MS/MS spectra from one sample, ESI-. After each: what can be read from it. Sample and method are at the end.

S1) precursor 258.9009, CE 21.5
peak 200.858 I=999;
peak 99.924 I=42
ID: Reads as inorganic or metal-containing ion. This scan alone may not settle the call. tR 20.8 min.

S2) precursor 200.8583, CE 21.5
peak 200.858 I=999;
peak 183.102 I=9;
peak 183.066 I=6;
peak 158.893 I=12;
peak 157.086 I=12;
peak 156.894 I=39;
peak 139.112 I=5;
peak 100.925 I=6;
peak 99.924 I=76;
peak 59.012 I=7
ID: Reads as inorganic or metal-containing ion. tR 20.8 min.

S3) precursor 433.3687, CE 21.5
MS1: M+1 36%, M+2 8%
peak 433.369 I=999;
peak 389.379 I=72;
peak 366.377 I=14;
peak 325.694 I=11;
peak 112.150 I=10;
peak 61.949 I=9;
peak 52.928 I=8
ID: Best ion formula, uncertain: C28H49O3-. tR 20.8 min.
Assigned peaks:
m/z 433.369 C28H49O3- precursor
m/z 389.379 C27H49O- loss of CO2

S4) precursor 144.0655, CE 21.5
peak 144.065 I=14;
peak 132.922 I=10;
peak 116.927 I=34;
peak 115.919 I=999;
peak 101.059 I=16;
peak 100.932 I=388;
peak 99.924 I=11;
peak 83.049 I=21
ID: Reads as inorganic or metal-containing ion. tR 20.8 min.

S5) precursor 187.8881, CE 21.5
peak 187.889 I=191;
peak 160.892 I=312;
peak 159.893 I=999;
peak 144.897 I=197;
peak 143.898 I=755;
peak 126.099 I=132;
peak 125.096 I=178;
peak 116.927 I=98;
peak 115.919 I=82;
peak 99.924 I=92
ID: Reads as inorganic or metal-containing ion. tR 20.8 min.

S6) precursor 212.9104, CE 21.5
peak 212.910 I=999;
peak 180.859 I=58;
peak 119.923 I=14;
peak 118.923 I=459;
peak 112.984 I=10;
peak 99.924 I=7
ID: Reads as inorganic or metal-containing ion. tR 20.8 min.

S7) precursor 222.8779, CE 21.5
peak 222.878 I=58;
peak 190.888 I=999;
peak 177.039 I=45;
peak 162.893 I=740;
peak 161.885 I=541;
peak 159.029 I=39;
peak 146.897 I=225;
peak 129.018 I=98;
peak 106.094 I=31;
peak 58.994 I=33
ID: Reads as inorganic or metal-containing ion. tR 20.8 min.

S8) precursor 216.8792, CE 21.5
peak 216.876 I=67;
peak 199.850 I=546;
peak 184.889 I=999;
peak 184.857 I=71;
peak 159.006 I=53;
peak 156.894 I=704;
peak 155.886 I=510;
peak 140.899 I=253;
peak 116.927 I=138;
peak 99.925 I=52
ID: Reads as inorganic or metal-containing ion. tR 20.8 min.

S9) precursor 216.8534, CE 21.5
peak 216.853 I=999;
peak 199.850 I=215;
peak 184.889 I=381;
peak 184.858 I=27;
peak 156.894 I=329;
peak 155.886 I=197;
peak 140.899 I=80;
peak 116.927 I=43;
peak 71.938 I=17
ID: Reads as inorganic or metal-containing ion. The spectrum may be mixed. tR 20.8 min.

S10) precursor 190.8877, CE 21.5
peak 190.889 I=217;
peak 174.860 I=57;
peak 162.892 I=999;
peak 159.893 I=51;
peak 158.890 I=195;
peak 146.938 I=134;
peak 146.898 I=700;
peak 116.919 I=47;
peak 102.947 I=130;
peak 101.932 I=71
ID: Reads as inorganic or metal-containing ion. The spectrum may be mixed. tR 20.8 min.

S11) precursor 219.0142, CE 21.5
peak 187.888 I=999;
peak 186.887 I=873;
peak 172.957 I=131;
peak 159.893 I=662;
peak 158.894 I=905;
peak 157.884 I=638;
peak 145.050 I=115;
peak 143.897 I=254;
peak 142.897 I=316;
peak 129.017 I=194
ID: Reads as inorganic or metal-containing ion. The spectrum may be mixed. tR 20.8 min.

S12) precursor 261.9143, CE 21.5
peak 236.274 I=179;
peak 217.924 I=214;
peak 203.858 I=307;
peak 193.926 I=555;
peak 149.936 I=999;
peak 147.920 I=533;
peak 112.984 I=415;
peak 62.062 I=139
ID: Reads as inorganic or metal-containing ion. tR 20.8 min.

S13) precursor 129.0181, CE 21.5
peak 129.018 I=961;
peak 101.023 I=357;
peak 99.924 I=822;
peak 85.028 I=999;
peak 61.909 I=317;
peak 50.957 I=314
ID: Reads as inorganic or metal-containing ion. This scan alone may not settle the call. The spectrum may be mixed. tR 20.9 min.

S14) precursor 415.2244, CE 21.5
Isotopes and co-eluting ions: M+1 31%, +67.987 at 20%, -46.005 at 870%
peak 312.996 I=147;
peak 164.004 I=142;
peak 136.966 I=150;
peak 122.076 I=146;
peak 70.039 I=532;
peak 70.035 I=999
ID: Best ion formula, uncertain: C23H31N2O5-. This scan alone may not settle the call. Some main peaks are unassigned, so the spectrum may be mixed. tR 20.9 min.

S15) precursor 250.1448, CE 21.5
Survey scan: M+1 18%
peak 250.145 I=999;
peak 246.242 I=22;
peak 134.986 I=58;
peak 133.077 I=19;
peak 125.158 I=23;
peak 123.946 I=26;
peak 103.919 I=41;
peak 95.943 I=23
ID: Reads as inorganic or metal-containing ion. This scan alone may not settle the call. tR 20.9 min.

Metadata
Organism or sample type: Solanum lycopersicum
Instrument: Thermo Q Exactive Plus Orbitrap
Preparation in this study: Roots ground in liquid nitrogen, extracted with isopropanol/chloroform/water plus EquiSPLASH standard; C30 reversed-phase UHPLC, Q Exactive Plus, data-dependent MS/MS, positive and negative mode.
Method: C30 reversed phase, negative mode
Material: roots
Treatment: hypoxia (48 h waterlogging)
Extract: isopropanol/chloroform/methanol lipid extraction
Strain: Moneymaker
Title: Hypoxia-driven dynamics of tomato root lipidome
